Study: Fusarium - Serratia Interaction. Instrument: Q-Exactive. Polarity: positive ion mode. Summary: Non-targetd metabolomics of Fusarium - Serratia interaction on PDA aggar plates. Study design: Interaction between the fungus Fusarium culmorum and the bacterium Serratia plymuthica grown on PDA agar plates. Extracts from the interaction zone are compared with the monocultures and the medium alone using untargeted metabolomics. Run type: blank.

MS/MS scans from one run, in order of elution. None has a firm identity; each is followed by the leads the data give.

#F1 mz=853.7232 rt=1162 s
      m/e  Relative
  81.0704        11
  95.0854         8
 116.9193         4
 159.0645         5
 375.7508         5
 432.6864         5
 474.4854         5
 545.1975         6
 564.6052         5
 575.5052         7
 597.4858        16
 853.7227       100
Best ion formula, uncertain: C53H98NaO6+.
Annotated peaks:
  853.7227 C53H98NaO6+ (precursor)
  597.4858 C37H66NaO4+
  575.5052 C37H67O4+
  159.0645 C7H11O4+
  95.0854 C7H11+
  81.0704 C6H9+

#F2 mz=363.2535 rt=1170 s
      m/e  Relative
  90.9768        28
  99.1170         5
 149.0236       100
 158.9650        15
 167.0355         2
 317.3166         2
Tentatively Diheptyl phthalate, CCCCCCCOC(=O)c1ccccc1C(=O)OCCCCCCC or a related isomer (C22H34O4, [M+H]+).
Annotated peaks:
  149.0236 C8H5O3+
  99.1170 C7H15+
Chance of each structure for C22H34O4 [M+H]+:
  Diheptyl phthalate, CCCCCCCOC(=O)c1ccccc1C(=O)OCCCCCCC, p=0.56
  Diisoheptyl phthalate, CC(C)CCCCOC(=O)c1ccccc1C(=O)OCCCCC(C)C, p=0.12
  bis(2-ethylpentyl) benzene-1,2-dicarboxylate, CCCC(CC)COC(=O)c1ccccc1C(=O)OCC(CC)CCC, p=0.04
  bis(2,4-dimethylpentan-3-yl) benzene-1,2-dicarboxylate, CC(C)C(OC(=O)c1ccccc1C(=O)OC(C(C)C)C(C)C)C(C)C, p=0.03
  none of these, p=0.25

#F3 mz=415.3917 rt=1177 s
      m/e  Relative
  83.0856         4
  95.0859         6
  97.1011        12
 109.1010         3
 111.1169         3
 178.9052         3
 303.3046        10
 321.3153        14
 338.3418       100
Best ion formula, uncertain: C24H51N2O3+.
Annotated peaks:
  338.3418 C22H44NO+ loss of C2H7NO2
  321.3153 C22H41O+ loss of C2H10N2O2
  303.3046 C22H39+ loss of C2H12N2O3
  97.1011 C7H13+
  95.0859 C7H11+
  83.0856 C6H11+

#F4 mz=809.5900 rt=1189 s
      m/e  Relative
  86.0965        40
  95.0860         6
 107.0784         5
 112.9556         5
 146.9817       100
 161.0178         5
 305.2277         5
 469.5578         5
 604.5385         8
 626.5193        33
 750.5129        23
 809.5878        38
Tentatively the lipid PC 36:2 (C44H84NO8P, [M+Na]+). The selected precursor is its M+1 isotope peak.

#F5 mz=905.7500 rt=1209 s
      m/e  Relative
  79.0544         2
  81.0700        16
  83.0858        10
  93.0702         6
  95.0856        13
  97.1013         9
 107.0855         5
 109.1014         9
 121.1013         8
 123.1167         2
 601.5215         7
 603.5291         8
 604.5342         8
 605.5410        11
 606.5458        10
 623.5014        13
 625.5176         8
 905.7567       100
Best ion formula, uncertain: C57H100NaO6+.

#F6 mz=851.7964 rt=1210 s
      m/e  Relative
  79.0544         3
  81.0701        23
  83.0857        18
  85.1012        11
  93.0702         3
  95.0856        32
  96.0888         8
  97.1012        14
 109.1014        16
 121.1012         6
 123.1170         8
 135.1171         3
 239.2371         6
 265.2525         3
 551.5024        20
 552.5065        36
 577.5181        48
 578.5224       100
Small ions: 123.1170 C9H15+, 121.1012 C9H13+, 109.1014 C8H13+, 97.1012 C7H13+, 95.0856 C7H11+, 85.1012 C6H13+, 83.0857 C6H11+, 81.0701 C6H9+.

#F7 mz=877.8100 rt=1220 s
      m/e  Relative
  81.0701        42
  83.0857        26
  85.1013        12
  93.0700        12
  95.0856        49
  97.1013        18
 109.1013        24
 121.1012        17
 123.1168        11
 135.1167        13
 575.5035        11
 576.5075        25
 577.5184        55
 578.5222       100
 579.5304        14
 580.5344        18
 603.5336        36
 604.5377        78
Small ions: 135.1167 C10H15+, 123.1168 C9H15+, 121.1012 C9H13+, 109.1013 C8H13+, 97.1013 C7H13+, 95.0856 C7H11+, 93.0700 C7H9+, 85.1013 C6H13+, 83.0857 C6H11+, 81.0701 C6H9+.

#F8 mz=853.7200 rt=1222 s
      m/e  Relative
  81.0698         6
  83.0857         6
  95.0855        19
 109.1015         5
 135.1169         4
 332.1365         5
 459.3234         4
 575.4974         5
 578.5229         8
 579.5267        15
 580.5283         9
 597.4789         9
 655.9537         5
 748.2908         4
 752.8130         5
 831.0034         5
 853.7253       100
Small ions: 135.1169 C10H15+, 109.1015 C8H13+, 95.0855 C7H11+, 83.0857 C6H11+, 81.0698 C6H9+.

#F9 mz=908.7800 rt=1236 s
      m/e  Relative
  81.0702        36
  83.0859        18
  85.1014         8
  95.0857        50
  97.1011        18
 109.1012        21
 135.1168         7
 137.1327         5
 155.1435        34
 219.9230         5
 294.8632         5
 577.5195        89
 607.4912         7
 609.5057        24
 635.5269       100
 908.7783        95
Best ion formula, uncertain: C57H104NaO6+.

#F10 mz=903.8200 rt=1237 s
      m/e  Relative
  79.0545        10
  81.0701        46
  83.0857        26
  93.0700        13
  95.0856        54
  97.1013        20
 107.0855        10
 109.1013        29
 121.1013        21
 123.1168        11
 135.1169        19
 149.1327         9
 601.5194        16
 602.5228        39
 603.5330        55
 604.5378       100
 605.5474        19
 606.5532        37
The ion is C57H108NO6+. The selected precursor is its M+1 isotope peak.

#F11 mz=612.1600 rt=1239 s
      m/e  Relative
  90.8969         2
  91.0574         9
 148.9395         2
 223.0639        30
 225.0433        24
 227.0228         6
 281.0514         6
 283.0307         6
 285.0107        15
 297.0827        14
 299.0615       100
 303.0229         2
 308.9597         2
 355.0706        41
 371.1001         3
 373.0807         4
Reads as siloxane background ion.

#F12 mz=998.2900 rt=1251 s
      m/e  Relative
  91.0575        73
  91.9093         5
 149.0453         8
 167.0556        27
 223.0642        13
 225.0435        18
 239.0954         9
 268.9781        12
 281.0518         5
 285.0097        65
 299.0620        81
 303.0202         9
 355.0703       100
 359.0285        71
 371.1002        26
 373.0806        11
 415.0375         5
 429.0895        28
Reads as siloxane background ion.

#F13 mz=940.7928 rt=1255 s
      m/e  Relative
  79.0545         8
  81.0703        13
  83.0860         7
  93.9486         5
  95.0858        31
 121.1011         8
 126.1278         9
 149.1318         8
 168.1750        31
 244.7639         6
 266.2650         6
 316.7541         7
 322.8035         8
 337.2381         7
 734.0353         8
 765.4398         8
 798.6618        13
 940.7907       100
Best ion formula, uncertain: C57H107NNaO7+. This ion alone may not settle the call.
Annotated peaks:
  940.7907 C57H107NNaO7+ (precursor)
  798.6618 C48H89NNaO6+ loss of C9H18O
  337.2381 C20H33O4+
  168.1750 C11H22N+
  149.1318 C11H17+
  126.1278 C8H16N+
  121.1011 C9H13+
  95.0858 C7H11+
  83.0860 C6H11+
  81.0703 C6H9+
  79.0545 C6H7+

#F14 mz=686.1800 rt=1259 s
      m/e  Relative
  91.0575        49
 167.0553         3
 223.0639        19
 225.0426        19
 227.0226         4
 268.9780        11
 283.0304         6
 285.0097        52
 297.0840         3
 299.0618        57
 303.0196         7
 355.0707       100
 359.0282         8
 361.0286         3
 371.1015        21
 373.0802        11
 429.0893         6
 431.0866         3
Reads as siloxane background ion.

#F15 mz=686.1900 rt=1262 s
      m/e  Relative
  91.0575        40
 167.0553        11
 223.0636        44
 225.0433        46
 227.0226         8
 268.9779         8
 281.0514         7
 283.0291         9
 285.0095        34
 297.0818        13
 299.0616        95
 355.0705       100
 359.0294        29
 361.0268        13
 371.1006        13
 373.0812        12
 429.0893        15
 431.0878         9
Reads as siloxane background ion.

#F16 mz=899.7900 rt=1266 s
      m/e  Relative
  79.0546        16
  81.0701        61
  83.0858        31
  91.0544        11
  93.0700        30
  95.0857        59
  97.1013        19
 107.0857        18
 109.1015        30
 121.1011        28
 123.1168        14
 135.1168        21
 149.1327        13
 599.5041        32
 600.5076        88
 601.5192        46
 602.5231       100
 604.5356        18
The ion is C57H104NO6+. The selected precursor is its M+1 isotope peak.

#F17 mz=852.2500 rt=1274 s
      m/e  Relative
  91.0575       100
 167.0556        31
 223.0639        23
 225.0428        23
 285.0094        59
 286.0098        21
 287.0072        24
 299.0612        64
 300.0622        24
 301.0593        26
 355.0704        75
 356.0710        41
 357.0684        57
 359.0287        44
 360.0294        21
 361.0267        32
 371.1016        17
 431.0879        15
Reads as siloxane background ion.

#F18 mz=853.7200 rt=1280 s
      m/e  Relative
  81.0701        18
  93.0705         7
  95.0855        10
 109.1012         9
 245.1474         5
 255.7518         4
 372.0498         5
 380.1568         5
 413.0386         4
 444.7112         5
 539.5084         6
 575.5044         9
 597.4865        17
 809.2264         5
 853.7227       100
Small ions: 109.1012 C8H13+, 95.0855 C7H11+, 93.0705 C7H9+, 81.0701 C6H9+.

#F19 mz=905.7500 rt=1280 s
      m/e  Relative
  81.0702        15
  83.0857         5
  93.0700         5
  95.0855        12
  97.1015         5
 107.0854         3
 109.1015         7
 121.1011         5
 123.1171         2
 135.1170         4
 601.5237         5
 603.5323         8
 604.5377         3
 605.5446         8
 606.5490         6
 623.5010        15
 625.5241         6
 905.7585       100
Best ion formula, uncertain: C57H100NaO6+.

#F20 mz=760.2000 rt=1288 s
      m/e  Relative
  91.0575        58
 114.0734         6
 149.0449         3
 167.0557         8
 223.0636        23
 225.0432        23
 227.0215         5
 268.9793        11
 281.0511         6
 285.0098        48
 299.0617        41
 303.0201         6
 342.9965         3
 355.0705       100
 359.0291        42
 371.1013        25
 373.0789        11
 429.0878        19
Reads as siloxane background ion.

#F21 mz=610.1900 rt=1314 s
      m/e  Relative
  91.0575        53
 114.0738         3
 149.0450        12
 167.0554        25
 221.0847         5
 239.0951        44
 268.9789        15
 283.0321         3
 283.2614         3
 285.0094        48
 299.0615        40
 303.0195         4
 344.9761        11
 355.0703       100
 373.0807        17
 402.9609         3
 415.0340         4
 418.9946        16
Reads as siloxane background ion.

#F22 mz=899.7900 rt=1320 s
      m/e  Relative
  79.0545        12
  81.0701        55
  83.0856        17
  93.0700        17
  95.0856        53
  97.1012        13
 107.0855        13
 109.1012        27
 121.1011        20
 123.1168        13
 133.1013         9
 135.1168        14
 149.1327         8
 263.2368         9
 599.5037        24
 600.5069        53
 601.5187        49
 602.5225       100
The ion is C57H104NO6+. The selected precursor is its M+1 isotope peak.

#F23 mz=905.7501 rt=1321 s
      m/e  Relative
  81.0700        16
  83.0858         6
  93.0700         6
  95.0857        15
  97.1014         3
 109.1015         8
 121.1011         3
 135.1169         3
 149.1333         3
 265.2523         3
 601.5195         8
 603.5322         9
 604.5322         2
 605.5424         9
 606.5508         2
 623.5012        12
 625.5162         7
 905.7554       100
Best ion formula, uncertain: C57H100NaO6+.

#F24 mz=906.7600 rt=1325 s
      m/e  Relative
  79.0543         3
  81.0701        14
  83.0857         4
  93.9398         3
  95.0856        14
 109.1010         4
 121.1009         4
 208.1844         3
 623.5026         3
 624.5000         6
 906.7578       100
Small ions: 121.1009 C9H13+, 109.1010 C8H13+, 95.0856 C7H11+, 83.0857 C6H11+, 81.0701 C6H9+, 79.0543 C6H7+.

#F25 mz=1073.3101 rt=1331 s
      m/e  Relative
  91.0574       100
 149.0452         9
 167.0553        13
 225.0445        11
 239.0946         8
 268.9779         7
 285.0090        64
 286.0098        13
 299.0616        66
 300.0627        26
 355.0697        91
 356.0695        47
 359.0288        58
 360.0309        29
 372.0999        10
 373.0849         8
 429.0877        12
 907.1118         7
Reads as siloxane background ion.
